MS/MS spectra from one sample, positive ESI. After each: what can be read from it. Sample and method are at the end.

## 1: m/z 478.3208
strong (>30%): 478.3210 [C33H40N3+ precursor]
medium (5-30%): 74.0964 [C4H12N+] 438.2608
weak (<5%): 69.0699 [C5H9+] 75.0997 81.0699 [C6H9+] 95.0855 [C7H11+] 105.0698 [C8H9+] 109.1012 [C8H13+] 161.1325 [C12H17+] 170.1174 194.0790 214.1072 329.2009 [C23H25N2+] 428.2794 432.3018 434.2578 [C30H32N3+ (loss of C3H8)] 449.2812
What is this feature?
Tentatively CCN=C1C=CC(=C(c2ccc(N(CC)CC)cc2)c2ccc(N(CC)CC)cc2)c2ccccc21 (C33H39N3, [M+H]+). (p = 0.68). Eluted at 7.2 min.
Possible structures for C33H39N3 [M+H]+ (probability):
CCN=C1C=CC(=C(c2ccc(N(CC)CC)cc2)c2ccc(N(CC)CC)cc2)c2ccccc21: 0.68
not listed: 0.32

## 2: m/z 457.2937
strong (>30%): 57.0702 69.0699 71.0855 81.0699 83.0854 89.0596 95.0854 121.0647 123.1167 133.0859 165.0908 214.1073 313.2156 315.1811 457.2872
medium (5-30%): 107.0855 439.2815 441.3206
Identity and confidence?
Fragments with one fitting formula: 133.0859 C6H13O3+, 123.1167 C9H15+, 121.0647 C8H9O+, 107.0855 C8H11+, 95.0854 C7H11+, 89.0596 C4H9O2+, 83.0854 C6H11+, 81.0699 C6H9+, 71.0855 C5H11+, 69.0699 C5H9+, 57.0702 C4H9+. Formula: undetermined. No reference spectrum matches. Eluted at 7.2 min.

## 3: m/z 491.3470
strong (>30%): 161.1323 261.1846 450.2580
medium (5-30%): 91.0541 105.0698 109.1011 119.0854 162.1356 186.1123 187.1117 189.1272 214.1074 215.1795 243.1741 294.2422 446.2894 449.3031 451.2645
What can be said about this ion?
Mass differences fit C2H7N to 446.2894. Fragments with one fitting formula: 161.1323 C12H17+, 119.0854 C9H11+, 109.1011 C8H13+, 105.0698 C8H9+, 91.0541 C7H7+. Formula: undetermined. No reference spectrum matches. Eluted at 7.7 min.

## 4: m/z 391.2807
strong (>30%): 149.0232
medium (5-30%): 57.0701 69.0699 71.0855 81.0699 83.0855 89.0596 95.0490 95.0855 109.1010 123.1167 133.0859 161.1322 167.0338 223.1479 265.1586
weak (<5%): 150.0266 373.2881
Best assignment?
Fragments with one fitting formula: 161.1322 C12H17+, 133.0859 C6H13O3+, 123.1167 C9H15+, 109.1010 C8H13+, 95.0855 C7H11+, 95.0490 C6H7O+, 89.0596 C4H9O2+, 83.0855 C6H11+, 81.0699 C6H9+, 71.0855 C5H11+, 69.0699 C5H9+, 57.0701 C4H9+. Formula: undetermined. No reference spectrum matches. Eluted at 7.4 min.

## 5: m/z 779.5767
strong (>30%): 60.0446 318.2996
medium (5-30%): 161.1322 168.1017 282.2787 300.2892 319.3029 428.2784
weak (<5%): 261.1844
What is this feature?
Fragments with one fitting formula: 161.1322 C12H17+, 60.0446 C2H6NO+. Formula: undetermined. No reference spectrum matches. Eluted at 6.0 min.

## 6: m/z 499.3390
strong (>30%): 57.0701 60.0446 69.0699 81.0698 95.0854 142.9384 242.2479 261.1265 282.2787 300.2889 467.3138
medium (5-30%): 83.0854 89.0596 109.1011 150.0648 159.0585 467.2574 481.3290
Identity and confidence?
Composition C29H48NaO5+; not identified further. This ion alone may not settle the call. Eluted at 8.1 min.

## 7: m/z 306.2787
strong (>30%): 306.2785 [C20H36NO+ precursor]
medium (5-30%): 70.0651 [C4H8N+] 288.1952
weak (<5%): 67.0543 [C5H7+] 69.0699 [C5H9+] 81.0698 [C6H9+] 86.0599 [C4H8NO+] 95.0854 [C7H11+] 98.0599 [C5H8NO+] 111.0803 [C7H11O+] 119.0854 [C9H11+] 161.1322 [C12H17+] 170.1174 175.1479 [C13H19+] 189.1273 203.1426 214.1068 260.2005
Best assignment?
Ion C20H36NO+, likely [M+H]+ of C20H35NO; structure open. (p = 0.76). Eluted at 6.0 min.

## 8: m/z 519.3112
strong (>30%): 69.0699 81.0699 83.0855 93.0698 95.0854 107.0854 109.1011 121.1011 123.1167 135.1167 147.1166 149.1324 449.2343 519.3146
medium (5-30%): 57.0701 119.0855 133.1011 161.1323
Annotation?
Candidate ion formulas, none certain: C33H43O5+, score 0.55; C34H39N4O+, score 0.13; C21H47N2O12+, score 0.11. Under C33H43O5+: fragments: 161.1323 C12H17+, 149.1324 C11H17+, 147.1166 C11H15+, 135.1167 C10H15+, 133.1011 C10H13+, 123.1167 C9H15+, 119.0855 C9H11+, 109.1011 C8H13+, 107.0854 C8H11+, 95.0854 C7H11+, 93.0698 C7H9+, 83.0855 C6H11+, 81.0699 C6H9+, 69.0699 C5H9+, 57.0701 C4H9+. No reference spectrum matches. Eluted at 6.7 min.

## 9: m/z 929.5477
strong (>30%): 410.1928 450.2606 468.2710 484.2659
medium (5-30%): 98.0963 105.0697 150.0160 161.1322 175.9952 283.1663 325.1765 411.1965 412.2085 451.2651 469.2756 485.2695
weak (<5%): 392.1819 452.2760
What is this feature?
Fragments with one fitting formula: 161.1322 C12H17+, 105.0697 C8H9+, 98.0963 C6H12N+. Formula: undetermined. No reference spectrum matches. Eluted at 6.6 min.

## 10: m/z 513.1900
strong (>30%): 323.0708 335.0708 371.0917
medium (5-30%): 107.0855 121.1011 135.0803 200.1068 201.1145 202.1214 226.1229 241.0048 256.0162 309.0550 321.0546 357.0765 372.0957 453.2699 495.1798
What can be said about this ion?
Fragments with one fitting formula: 135.0803 C9H11O+, 107.0855 C8H11+. Formula: undetermined. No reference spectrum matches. Eluted at 5.8 min.

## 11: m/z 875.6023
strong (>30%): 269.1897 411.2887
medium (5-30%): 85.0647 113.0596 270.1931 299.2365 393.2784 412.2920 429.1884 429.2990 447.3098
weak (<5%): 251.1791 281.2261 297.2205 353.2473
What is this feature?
Fragments with one fitting formula: 113.0596 C6H9O2+, 85.0647 C5H9O+. Formula: undetermined. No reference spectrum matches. Eluted at 6.1 min.

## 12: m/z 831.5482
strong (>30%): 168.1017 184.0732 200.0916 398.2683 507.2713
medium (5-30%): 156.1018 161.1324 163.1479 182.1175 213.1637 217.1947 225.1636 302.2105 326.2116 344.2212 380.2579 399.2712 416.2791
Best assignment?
Fragments with one fitting formula: 163.1479 C12H19+, 161.1324 C12H17+, 156.1018 C8H14NO2+. Formula: undetermined. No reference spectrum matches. Eluted at 7.7 min.

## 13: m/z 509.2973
strong (>30%): 450.2605 [C26H37NNaO4+ (loss of C2H5NO)]
medium (5-30%): 218.0784 [C10H13NNaO3+] 451.2638 468.2709 [C26H39NNaO5+ (loss of C2H3N)]
weak (<5%): 234.0732 [C10H13NNaO4+] 469.2747
Identity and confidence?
Best ion formula, uncertain: C28H42N2NaO5+. This ion alone may not settle the call. (p = 0.65). Eluted at 5.8 min.

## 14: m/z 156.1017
strong (>30%): 58.0654 [C3H8N+ (loss of C5H6O2)] 98.0964 [C6H12N+ (loss of C2H2O2)] 156.1018 [C8H14NO2+ precursor]
medium (5-30%): 69.0699 [C5H9+ (loss of C3H5NO2)] 86.0964 [C5H12N+ (loss of C3H2O2)] 97.0647 [C6H9O+ (loss of C2H5NO)] 111.0806 [C7H11O+ (loss of CH3NO)] 114.0913 [C6H12NO+ (loss of C2H2O)] 115.9640 127.0389 128.1069 [C7H14NO+ (loss of CO)] 137.0232 138.0266
weak (<5%): 67.0543 [C5H7+ (loss of C3H7NO2)] 83.0491 [C5H7O+ (loss of C3H7NO)] 83.0855 [C6H11+ (loss of C2H3NO2)] 139.0752 [C8H11O2+ (loss of NH3)] 142.0777
What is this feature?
Ion C8H14NO2+, likely [M+H]+ of C8H13NO2; structure open. (p = 0.78). Eluted at 7.8 min.

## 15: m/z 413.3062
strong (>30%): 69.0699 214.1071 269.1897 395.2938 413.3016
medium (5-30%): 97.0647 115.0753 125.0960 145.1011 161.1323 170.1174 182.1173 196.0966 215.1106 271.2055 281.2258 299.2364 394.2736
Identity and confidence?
Fragments with one fitting formula: 170.1174 C9H16NO2+, 161.1323 C12H17+, 145.1011 C11H13+, 125.0960 C8H13O+, 115.0753 C6H11O2+, 97.0647 C6H9O+, 69.0699 C5H9+. Formula: undetermined. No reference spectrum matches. Eluted at 7.6 min.

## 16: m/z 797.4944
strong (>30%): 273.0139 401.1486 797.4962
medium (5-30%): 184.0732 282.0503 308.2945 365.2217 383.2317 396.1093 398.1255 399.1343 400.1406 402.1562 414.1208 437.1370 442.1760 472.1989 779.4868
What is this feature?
Formula: undetermined. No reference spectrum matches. Eluted at 7.7 min.

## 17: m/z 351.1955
strong (>30%): 71.0855 [C5H11+] 81.0698 [C6H9+] 93.0698 [C7H9+] 95.0854 [C7H11+] 99.0803 [C6H11O+] 135.1167 [C10H15+] 179.1428 [C12H19O+] 277.2158 303.2289
medium (5-30%): 67.0543 [C5H7+] 79.0542 [C6H7+] 107.0854 [C8H11+] 109.1011 [C8H13+] 119.0854 [C9H11+] 121.1010 161.1322 [C12H17+] 319.2262 351.1953 [C23H27O3+ precursor]
Annotation?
Best ion formula, uncertain: C23H27O3+. A better scan would help confirm this. (p = 0.74). Eluted at 6.1 min.

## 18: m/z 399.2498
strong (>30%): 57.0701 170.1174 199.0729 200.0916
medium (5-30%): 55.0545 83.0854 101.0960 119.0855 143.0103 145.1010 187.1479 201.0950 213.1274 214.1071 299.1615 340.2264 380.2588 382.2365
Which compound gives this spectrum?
Best ion formula, uncertain: C18H40O7P+. Some main peaks are unassigned, so the spectrum may be mixed. Eluted at 6.7 min.

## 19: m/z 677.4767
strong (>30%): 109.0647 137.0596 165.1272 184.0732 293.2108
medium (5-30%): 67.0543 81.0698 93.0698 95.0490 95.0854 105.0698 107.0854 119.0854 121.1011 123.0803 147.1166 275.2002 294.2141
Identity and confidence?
Candidate ion formulas, none certain: C43H65O6+, score 0.85. If right, neutral C43H64O6, [M+H]+. Under C43H65O6+: assigned ions: 293.2108 C18H29O3+, 275.2002 C18H27O2+, 165.1272 C11H17O+, 147.1166 C11H15+, 137.0596 C8H9O2+, 123.0803 C8H11O+, 119.0854 C9H11+, 109.0647 C7H9O+, 107.0854 C8H11+, 105.0698 C8H9+, 95.0854 C7H11+, 95.0490 C6H7O+, 93.0698 C7H9+, 81.0698 C6H9+, 67.0543 C5H7+. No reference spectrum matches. Eluted at 8.1 min.

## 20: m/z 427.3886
strong (>30%): 324.3254 [C21H42NO+]
medium (5-30%): 214.1071 243.1740 325.3287
weak (<5%): 95.0854 410.2686
What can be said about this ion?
Ion C25H51N2O3+, likely [M+H]+ of C25H50N2O3; structure open. Likely class: Carboxylic acids and derivatives. (p = 0.76). Eluted at 7.0 min.
Possible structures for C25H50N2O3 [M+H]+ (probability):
carboxymethyl-dimethyl-[3-(octadecanoylamino)propyl]azanium, CCCCCCCCCCCCCCCCCC(=O)NCCC[N+](C)(C)CC(=O)[O-]: 0.48
not listed: 0.52

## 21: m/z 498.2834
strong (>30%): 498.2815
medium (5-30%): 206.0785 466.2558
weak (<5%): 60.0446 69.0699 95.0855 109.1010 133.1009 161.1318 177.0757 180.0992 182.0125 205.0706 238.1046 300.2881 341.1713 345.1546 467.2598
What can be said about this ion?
Fragments with one fitting formula: 161.1318 C12H17+, 133.1009 C10H13+, 109.1010 C8H13+, 95.0855 C7H11+, 69.0699 C5H9+, 60.0446 C2H6NO+. Candidate ion formulas, none certain: C22H45NO9P+, score 0.39. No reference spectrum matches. Eluted at 7.9 min.

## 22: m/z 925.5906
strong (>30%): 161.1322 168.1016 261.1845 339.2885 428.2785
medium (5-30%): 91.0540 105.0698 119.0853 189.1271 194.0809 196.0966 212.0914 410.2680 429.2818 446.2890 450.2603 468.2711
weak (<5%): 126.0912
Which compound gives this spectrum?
Fragments with one fitting formula: 161.1322 C12H17+, 119.0853 C9H11+, 105.0698 C8H9+, 91.0540 C7H7+. Formula: undetermined. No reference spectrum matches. Eluted at 6.5 min.

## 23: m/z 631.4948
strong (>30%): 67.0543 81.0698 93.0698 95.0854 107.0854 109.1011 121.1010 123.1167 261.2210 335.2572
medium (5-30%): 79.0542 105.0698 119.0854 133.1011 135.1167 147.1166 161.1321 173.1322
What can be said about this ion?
Fragments with one fitting formula: 173.1322 C13H17+, 161.1321 C12H17+, 147.1166 C11H15+, 135.1167 C10H15+, 133.1011 C10H13+, 123.1167 C9H15+, 119.0854 C9H11+, 109.1011 C8H13+, 107.0854 C8H11+, 105.0698 C8H9+, 95.0854 C7H11+, 93.0698 C7H9+, 81.0698 C6H9+, 79.0542 C6H7+, 67.0543 C5H7+. Candidate ion formulas, none certain: C36H71O6S+, score 0.10. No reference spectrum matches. Eluted at 7.6 min.

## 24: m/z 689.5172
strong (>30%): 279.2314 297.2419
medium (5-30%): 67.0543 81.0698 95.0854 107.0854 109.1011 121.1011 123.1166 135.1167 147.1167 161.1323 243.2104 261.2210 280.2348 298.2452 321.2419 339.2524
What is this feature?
Fragments with one fitting formula: 161.1323 C12H17+, 147.1167 C11H15+, 135.1167 C10H15+, 123.1166 C9H15+, 109.1011 C8H13+, 107.0854 C8H11+, 95.0854 C7H11+, 81.0698 C6H9+, 67.0543 C5H7+. Candidate ion formulas, none certain: C38H73O10+, score 0.40. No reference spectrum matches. Eluted at 6.6 min.

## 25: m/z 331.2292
strong (>30%): 67.0543 [C5H7+] 69.0699 [C5H9+] 81.0698 [C6H9+] 87.0262 [C4H7S+] 95.0854 [C7H11+] 109.1011 [C8H13+] 157.1043 [C9H17S+] 295.2084 [C18H31OS+ (loss of 2 H2O)] 313.2188 [C18H33O2S+ (loss of H2O)] 331.2273 [C18H35O3S+ precursor]
medium (5-30%): 55.0545 [C4H7+] 83.0854 [C6H11+] 93.0698 [C7H9+] 97.0105 [C5H5S+] 97.1011 [C7H13+] 107.0854 [C8H11+] 121.1010 135.1167 [C10H15+]
What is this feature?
Ion C18H35O3S+, likely [M+H]+ of C18H34O3S; structure open. (p = 0.76). Eluted at 6.5 min.
Possible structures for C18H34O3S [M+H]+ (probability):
O=C(O)CCCCCCCC1CCC(CCCCCCO)S1 (in silico): 0.07
8-[3-[(2R)-2-hydroxyoctyl]thiiran-2-yl]octanoic acid, CCCCCCC(O)CC1SC1CCCCCCCC(=O)O: 0.04
not listed: 0.89

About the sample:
Organism: Alternaria
Instrument: Q Exactive
Sample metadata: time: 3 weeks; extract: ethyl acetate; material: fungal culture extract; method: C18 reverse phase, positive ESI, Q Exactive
Dataset: Chemical and Genetic Fungal Diversity
MassIVE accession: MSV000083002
